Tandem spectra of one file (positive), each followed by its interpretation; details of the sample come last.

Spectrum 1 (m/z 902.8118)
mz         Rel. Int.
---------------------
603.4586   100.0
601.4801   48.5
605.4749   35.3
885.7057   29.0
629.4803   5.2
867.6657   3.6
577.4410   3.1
Ion formula C57H108NO6+; adduct and structure open. Some main peaks are unassigned, so the spectrum may be mixed. Retention time: 28.0 min.

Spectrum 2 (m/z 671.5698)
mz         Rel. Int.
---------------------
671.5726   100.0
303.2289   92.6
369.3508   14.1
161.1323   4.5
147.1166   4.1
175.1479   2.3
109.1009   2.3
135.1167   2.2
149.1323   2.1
A weak lead: CE 18:2, C45H76O2, [M+Na]+. Confidence 0.58. Retention time: 28.1 min.
Peak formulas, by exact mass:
  671.5726 precursor
  369.3508 C27H45+
  303.2289 C18H32NaO2+
  161.1323 C12H17+
  147.1166 C11H15+

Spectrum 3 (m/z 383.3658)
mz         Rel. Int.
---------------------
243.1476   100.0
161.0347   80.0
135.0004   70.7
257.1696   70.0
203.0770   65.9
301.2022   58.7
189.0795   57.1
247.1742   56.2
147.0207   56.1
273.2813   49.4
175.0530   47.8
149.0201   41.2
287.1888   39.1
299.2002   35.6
Ion formula C28H47+; adduct and structure open. This scan alone may not settle the call. Some main peaks are unassigned, so the spectrum may be mixed. Retention time: 28.4 min.

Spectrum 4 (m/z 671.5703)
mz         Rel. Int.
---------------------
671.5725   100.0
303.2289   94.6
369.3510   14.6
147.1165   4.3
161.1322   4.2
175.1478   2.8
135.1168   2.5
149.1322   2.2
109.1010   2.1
A weak lead: CE 18:2, C45H76O2, [M+Na]+. Confidence 0.58. Retention time: 28.3 min.
Peak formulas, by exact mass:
  671.5725 precursor
  369.3510 C27H45+
  303.2289 C18H32NaO2+
  161.1322 C12H17+
  147.1165 C11H15+

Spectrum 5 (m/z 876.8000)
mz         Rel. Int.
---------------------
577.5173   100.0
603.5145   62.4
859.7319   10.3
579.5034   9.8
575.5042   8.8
Ion formula probably C55H106NO6+. Retention time: 28.0 min.
Peak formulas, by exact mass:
  577.5173 C37H69O4+
  575.5042 C37H67O4+

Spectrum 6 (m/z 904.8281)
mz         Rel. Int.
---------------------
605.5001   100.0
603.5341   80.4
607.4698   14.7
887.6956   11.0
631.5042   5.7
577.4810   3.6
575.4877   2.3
Ion formula probably C57H110NO6+. Class: Glycerolipids. Confidence 0.76. Retention time: 28.4 min.
Peak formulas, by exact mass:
  605.5001 C37H67NO5+•
  603.5341 C39H71O4+

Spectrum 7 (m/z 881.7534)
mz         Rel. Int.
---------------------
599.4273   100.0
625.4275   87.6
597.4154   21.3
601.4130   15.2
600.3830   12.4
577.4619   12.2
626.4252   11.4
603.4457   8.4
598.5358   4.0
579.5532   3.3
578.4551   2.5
Ion formula C55H102NaO6+; adduct and structure open. This scan alone may not settle the call. Retention time: 28.0 min.

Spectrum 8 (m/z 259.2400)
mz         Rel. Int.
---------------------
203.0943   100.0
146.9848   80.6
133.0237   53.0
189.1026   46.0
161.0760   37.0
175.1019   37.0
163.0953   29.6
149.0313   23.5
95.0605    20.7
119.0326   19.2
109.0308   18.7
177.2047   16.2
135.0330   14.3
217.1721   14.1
Ion formula C19H31+; adduct and structure open. This scan alone may not settle the call. Some main peaks are unassigned, so the spectrum may be mixed. Retention time: 28.3 min.

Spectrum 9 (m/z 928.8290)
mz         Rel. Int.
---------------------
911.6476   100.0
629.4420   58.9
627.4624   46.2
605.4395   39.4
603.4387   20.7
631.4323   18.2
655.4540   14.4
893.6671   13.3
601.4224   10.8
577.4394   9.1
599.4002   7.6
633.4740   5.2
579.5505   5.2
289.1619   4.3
Ion formula probably C59H110NO6+. Some main peaks are unassigned, so the spectrum may be mixed. Retention time: 28.1 min.

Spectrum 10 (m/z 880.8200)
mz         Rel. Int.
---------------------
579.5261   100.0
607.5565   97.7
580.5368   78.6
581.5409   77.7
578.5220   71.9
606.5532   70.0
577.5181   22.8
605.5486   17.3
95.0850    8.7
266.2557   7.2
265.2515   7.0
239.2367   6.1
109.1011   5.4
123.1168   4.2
Ion formula C55H108NO6+; adduct and structure open. What was isolated is the M+2 isotope of that ion. Retention time: 28.3 min.

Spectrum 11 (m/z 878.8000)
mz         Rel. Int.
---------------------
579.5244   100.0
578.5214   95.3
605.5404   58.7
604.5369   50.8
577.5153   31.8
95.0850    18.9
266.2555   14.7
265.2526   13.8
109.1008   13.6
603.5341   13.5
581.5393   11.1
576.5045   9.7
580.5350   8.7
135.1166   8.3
Ion formula probably C55H106NO6+. What was isolated is the M+2 isotope of that ion. Retention time: 28.0 min.

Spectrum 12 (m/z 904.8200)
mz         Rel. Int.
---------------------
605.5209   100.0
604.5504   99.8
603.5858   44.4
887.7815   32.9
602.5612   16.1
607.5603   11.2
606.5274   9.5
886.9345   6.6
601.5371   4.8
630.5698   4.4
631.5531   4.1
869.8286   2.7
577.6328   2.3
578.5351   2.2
Ion formula probably C57H108NO6+. What was isolated is the M+2 isotope of that ion. Retention time: 27.9 min.

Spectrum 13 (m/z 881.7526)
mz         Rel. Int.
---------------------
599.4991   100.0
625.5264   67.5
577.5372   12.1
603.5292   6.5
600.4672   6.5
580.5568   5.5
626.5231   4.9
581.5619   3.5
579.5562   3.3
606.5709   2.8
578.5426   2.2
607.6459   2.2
C55H102NaO6+; most likely C55H102O6 as [M+Na]+. No structure assigned. Class: Glycerolipids. This scan alone may not settle the call. Confidence 0.91. Retention time: 27.9 min.
Peak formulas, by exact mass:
  603.5292 C37H72NaO4+
  599.4991 C37H68NaO4+

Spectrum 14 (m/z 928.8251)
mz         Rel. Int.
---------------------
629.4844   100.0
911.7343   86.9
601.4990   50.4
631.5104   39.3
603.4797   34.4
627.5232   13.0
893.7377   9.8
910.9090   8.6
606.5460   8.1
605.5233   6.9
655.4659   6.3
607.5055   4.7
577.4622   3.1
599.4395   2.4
Ion formula C59H110NO6+; adduct and structure open. This scan alone may not settle the call. Some main peaks are unassigned, so the spectrum may be mixed. Retention time: 28.0 min.

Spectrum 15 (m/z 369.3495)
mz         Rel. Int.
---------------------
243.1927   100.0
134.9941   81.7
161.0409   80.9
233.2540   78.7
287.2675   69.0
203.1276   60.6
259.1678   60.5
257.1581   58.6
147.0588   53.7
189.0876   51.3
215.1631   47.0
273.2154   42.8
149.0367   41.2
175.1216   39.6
Ion formula C27H45+; adduct and structure open. This scan alone may not settle the call. Some main peaks are unassigned, so the spectrum may be mixed. Retention time: 28.3 min.

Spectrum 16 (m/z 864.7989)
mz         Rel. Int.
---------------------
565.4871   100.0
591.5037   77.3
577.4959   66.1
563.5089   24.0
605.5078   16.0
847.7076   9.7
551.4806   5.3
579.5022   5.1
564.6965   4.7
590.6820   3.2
Ion formula C54H106NO6+; adduct and structure open. This scan alone may not settle the call. Some main peaks are unassigned, so the spectrum may be mixed. Retention time: 28.1 min.

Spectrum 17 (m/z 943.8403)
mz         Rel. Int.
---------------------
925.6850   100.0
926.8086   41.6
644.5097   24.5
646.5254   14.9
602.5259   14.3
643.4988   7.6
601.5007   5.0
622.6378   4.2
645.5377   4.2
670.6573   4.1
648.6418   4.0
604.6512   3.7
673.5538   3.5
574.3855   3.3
Ion formula probably C59H111N2O6+. Another ion of the same compound would help confirm this. Retention time: 28.1 min.

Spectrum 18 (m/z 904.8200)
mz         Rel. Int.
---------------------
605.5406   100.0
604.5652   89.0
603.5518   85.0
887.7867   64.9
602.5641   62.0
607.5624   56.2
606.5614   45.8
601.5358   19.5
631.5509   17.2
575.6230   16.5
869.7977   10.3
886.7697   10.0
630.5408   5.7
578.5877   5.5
Ion formula probably C57H108NO6+. What was isolated is the M+2 isotope of that ion. Confidence 0.70. Retention time: 28.0 min.

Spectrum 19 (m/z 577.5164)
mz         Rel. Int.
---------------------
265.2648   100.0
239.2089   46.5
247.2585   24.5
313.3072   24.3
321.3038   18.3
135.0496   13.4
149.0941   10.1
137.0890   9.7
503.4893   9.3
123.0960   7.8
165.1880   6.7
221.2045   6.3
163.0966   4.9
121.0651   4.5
Ion formula C37H69O4+; adduct and structure open. This scan alone may not settle the call. Some main peaks are unassigned, so the spectrum may be mixed. Retention time: 27.9 min.

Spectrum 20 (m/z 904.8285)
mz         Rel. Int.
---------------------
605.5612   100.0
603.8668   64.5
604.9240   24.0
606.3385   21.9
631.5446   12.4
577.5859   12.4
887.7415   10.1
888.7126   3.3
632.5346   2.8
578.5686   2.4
Ion formula probably C57H110NO6+. Some main peaks are unassigned, so the spectrum may be mixed. Retention time: 28.3 min.

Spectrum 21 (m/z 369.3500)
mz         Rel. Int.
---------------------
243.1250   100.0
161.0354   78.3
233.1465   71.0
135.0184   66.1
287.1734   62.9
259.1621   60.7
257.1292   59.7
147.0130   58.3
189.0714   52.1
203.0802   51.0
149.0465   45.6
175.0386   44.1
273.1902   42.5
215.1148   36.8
Ion formula C27H45+; adduct and structure open. This scan alone may not settle the call. Some main peaks are unassigned, so the spectrum may be mixed. Retention time: 27.7 min.

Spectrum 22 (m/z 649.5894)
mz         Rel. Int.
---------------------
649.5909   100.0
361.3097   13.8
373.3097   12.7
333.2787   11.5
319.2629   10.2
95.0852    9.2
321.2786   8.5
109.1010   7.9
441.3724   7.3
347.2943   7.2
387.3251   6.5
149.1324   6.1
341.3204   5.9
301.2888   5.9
A weak lead: CE 18:2, C45H76O2, [M+H]+. Confidence 0.51. Retention time: 28.2 min.
Peak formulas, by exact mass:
  649.5909 precursor
  441.3724 C30H49O2+
  387.3251 C26H43O2+
  373.3097 C25H41O2+
  361.3097 C24H41O2+
  347.2943 C23H39O2+
  341.3204 C25H41+
  333.2787 C22H37O2+
  321.2786 C21H37O2+
  319.2629 C21H35O2+
  301.2888 C22H37+
  149.1324 C11H17+
  109.1010 C8H13+
  95.0852 C7H11+

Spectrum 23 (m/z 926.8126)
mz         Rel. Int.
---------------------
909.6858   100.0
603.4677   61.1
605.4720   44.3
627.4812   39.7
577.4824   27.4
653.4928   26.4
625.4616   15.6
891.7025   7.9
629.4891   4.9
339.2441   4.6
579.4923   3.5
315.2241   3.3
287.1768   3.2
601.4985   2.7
Ion formula probably C59H108NO6+. Retention time: 27.8 min.

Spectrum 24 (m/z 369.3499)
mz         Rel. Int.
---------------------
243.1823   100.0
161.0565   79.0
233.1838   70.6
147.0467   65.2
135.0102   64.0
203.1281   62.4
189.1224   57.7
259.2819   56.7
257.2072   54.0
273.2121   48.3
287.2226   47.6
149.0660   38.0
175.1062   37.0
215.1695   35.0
Ion formula C27H45+; adduct and structure open. This scan alone may not settle the call. Some main peaks are unassigned, so the spectrum may be mixed. Retention time: 28.0 min.

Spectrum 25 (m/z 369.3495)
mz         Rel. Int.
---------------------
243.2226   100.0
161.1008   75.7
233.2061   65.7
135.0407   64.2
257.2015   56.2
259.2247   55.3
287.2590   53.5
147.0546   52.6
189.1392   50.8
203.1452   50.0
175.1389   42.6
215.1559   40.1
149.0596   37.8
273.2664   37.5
Ion formula C27H45+; adduct and structure open. This scan alone may not settle the call. Some main peaks are unassigned, so the spectrum may be mixed. Retention time: 28.2 min.

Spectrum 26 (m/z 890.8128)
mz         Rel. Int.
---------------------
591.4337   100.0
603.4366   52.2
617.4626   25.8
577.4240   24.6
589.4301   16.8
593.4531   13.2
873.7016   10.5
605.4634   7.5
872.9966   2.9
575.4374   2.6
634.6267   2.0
Ion formula probably C56H108NO6+. Some main peaks are unassigned, so the spectrum may be mixed. Retention time: 28.2 min.

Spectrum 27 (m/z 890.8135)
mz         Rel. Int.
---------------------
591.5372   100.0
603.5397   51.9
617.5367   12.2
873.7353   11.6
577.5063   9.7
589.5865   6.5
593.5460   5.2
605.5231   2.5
Ion formula C56H108NO6+; adduct and structure open. This scan alone may not settle the call. Retention time: 28.1 min.

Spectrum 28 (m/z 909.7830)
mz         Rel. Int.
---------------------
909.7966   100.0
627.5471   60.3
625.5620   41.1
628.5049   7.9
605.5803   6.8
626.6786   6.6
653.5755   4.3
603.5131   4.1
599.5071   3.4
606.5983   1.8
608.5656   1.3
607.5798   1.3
Ion formula C57H106NaO6+; adduct and structure open. This scan alone may not settle the call. Some main peaks are unassigned, so the spectrum may be mixed. Retention time: 28.3 min.

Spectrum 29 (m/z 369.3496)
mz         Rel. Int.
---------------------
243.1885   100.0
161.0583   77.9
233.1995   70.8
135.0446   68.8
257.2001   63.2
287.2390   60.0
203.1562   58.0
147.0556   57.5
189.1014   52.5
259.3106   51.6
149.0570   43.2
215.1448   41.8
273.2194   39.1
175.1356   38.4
Ion formula C27H45+; adduct and structure open. This scan alone may not settle the call. Some main peaks are unassigned, so the spectrum may be mixed. Retention time: 27.9 min.

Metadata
Organism: Homo sapiens
Instrument: LTQ Velos ETD
Method: LC-MS/MS lipidomics positive mode
Clinical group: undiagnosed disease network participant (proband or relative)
Material: blood plasma
Title: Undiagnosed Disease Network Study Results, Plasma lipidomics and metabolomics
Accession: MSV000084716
